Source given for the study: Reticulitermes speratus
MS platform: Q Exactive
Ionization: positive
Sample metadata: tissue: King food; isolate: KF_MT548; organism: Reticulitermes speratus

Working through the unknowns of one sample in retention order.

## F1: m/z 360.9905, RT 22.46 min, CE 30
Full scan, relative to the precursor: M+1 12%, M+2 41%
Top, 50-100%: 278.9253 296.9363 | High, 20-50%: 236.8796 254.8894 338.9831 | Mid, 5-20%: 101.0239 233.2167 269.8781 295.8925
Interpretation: Reads as inorganic or metal-containing ion. Confidence 0.80.

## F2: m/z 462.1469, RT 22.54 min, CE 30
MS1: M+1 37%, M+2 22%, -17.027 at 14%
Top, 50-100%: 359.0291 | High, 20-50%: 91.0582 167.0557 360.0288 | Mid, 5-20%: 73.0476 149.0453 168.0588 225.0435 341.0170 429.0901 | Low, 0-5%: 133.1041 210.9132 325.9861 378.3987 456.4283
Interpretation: Reads as siloxane background ion. Confidence 0.95.

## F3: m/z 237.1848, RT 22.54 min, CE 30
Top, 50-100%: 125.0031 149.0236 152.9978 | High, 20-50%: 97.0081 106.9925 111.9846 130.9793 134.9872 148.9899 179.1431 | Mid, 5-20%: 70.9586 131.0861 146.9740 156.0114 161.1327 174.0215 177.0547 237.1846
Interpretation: Best ion formula, uncertain: C15H25O2+. This spectrum alone may not be enough to confirm it. Much of the strong signal is not assigned to this ion. The spectrum may be mixed.

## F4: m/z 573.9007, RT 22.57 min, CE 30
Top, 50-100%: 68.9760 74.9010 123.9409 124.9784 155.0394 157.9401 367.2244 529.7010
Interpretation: Reads as inorganic or metal-containing ion. Confidence 0.65.

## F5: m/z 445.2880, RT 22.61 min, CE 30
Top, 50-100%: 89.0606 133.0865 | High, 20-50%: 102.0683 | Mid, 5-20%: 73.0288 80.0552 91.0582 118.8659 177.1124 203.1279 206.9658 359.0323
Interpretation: No confident formula. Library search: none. The spectrum may be mixed.

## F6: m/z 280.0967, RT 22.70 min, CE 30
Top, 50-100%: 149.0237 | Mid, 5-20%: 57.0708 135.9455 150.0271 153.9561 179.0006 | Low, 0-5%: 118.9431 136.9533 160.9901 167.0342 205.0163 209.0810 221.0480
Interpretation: Tentative formulas, best first: C17H14NO3+, score 0.42. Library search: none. The spectrum may be mixed.

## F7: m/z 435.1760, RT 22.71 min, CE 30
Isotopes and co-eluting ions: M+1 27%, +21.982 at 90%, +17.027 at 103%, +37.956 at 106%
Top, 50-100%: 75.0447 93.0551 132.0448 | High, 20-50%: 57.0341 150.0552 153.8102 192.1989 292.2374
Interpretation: Fragments: 132.0448 C8H6NO+, 93.0551 C3H9O3+. Best ion formula, uncertain: C21H27N2O8+. Confidence 0.63.
Possible structures for C21H26N2O8 [M+H]+ (probability): 18% O=C(Nc1ccc(Cc2ccc(NC(=O)OCC(O)CO)cc2)cc1)OCC(O)CO (in silico) | 82% other

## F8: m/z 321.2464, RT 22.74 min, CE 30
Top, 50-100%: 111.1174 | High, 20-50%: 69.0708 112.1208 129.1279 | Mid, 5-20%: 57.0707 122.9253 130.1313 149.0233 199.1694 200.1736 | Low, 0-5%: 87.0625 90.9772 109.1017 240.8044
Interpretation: C16H34NO5+; most likely C16H30O5 as [M+NH4]+. No structure assigned. The selected precursor is its M+1 isotope peak. Confidence 0.89. The spectrum may be mixed.

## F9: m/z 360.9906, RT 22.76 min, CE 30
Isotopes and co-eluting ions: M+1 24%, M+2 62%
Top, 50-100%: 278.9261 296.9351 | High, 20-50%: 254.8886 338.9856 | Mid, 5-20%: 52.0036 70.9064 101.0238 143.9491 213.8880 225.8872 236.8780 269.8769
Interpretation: Reads as inorganic or metal-containing ion. Confidence 0.80.

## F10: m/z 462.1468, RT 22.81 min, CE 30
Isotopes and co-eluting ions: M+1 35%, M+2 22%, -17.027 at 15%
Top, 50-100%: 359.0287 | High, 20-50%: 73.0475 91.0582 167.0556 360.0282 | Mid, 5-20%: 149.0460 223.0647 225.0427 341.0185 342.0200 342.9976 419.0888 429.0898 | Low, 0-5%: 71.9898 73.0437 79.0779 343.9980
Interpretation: Reads as siloxane background ion. Confidence 0.95.

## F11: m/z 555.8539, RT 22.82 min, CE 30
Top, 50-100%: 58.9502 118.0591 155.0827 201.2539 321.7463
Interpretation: Reads as inorganic or metal-containing ion. This scan alone may not settle the call. Confidence 0.78.

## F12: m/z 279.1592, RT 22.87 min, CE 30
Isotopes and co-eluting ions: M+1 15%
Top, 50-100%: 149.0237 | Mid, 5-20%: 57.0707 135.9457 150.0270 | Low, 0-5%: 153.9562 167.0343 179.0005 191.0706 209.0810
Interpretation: [M+H]+ of C16H22O4; a weak lead is Dibutyl phthalate, CCCCOC(=O)c1ccccc1C(=O)OCCCC or something close to it. Likely class: Benzene and substituted derivatives. Confidence 0.54.
Possible structures for C16H22O4 [M+H]+ (probability): 54% Dibutyl phthalate, CCCCOC(=O)c1ccccc1C(=O)OCCCC | 11% Diisobutyl phthalate, CC(C)COC(=O)c1ccccc1C(=O)OCC(C)C | 35% other

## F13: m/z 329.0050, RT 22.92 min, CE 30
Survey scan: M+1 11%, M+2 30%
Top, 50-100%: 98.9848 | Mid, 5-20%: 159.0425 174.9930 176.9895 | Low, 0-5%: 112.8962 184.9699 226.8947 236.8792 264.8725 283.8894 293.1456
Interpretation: Reads as inorganic or metal-containing ion. This scan alone may not settle the call. Confidence 0.78.

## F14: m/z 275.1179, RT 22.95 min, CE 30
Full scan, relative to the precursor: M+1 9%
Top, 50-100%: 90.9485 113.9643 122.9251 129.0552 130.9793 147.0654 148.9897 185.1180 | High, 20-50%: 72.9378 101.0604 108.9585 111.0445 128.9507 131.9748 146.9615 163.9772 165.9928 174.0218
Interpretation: Probably not a sample metabolite as such: iron adduct ion, FeC11H25NO3+. Confidence 0.91.

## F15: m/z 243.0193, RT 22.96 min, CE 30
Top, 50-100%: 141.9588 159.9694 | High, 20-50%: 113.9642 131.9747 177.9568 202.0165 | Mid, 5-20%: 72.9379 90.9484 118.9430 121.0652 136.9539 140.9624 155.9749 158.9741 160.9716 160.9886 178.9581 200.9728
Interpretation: Reads as inorganic or metal-containing ion. Confidence 0.80.

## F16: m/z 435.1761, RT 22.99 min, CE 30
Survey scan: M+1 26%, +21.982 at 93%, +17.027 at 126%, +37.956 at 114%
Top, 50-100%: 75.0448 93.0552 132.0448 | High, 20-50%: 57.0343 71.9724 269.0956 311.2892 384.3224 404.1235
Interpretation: Best ion formula, uncertain: C21H27N2O8+. This ion alone may not settle the call. Confidence 0.55.

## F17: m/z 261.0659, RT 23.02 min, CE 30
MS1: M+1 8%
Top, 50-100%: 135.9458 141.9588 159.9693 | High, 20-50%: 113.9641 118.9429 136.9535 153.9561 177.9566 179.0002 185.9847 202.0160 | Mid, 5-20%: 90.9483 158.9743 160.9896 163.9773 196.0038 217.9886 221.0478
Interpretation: Probably not a sample metabolite as such: iron adduct ion, FeC9H19NO4+. Confidence 0.83.

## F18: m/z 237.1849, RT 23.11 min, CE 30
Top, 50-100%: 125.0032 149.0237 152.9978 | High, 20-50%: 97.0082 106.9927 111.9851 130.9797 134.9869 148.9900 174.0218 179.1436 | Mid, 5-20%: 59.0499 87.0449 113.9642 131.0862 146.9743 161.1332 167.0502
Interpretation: Best ion formula, uncertain: C15H25O2+. This spectrum alone may not be enough to confirm it. Much of the strong signal is not assigned to this ion. The spectrum may be mixed.

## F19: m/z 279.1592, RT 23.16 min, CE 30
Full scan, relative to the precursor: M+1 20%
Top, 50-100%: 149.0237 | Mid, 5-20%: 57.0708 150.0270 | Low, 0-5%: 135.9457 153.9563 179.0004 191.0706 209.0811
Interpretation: Fragments: 209.0811 C11H13O4+, 149.0237 C8H5O3+, 57.0708 C4H9+. [M+H]+ of C16H22O4; a weak lead is Dibutyl phthalate, CCCCOC(=O)c1ccccc1C(=O)OCCCC or something close to it. Likely class: Benzene and substituted derivatives. Confidence 0.55.
Possible structures for C16H22O4 [M+H]+ (probability): 55% Dibutyl phthalate, CCCCOC(=O)c1ccccc1C(=O)OCCCC | 11% Diisobutyl phthalate, CC(C)COC(=O)c1ccccc1C(=O)OCC(C)C | 34% other

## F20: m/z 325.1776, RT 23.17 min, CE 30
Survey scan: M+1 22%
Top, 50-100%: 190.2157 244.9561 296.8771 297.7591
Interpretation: The ion is C16H30KO4+. This ion alone may not settle the call. Much of the strong signal is not assigned to this ion.

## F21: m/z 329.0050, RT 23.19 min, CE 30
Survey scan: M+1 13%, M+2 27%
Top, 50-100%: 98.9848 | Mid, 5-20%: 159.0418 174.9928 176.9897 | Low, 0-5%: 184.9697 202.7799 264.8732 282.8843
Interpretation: Reads as inorganic or metal-containing ion. This scan alone may not settle the call. Confidence 0.78.

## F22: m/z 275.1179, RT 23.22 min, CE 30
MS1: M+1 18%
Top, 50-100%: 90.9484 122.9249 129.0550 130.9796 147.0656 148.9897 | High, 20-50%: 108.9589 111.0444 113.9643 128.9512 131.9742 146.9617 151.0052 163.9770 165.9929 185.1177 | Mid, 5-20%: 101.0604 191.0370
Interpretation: Probably not a sample metabolite as such: iron adduct ion, FeC11H25NO3+. Confidence 0.91.

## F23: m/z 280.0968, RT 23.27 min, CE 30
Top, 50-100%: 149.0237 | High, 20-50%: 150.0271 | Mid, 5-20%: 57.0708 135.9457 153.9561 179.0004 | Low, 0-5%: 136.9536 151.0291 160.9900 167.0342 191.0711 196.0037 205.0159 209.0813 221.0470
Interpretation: Tentative formulas, best first: C17H14NO3+, score 0.69. If right, neutral C17H13NO3, [M+H]+. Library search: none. The spectrum may be mixed.

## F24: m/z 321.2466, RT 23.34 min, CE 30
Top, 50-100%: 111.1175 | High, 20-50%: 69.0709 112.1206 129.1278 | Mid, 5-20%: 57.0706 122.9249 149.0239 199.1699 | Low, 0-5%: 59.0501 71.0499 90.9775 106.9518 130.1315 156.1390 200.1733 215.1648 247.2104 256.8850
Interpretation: C16H34NO5+; most likely C16H30O5 as [M+NH4]+. No structure assigned. The selected precursor is its M+1 isotope peak. Confidence 0.89. The spectrum may be mixed.

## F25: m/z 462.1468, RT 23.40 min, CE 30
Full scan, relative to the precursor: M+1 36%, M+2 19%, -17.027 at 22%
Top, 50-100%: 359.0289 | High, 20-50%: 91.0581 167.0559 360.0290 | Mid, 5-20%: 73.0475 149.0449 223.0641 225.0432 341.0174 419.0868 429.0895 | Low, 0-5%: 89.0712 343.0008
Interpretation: Reads as siloxane background ion. Confidence 0.95.
